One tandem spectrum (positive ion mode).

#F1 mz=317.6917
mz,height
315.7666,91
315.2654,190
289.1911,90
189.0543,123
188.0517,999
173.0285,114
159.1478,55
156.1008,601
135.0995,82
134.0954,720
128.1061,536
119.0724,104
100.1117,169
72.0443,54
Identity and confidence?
By mass alone: 100.1117 C6H14N+, 72.0443 C3H6NO+. No formula scored well. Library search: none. RT = 499 s

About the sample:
Source: Discodermia (sponge)
Setting: Solomon Islands
Method: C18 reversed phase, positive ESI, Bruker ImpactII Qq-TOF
Extract: dichloromethane-methanol (1:1)
Material: frozen sponge tissue
Title: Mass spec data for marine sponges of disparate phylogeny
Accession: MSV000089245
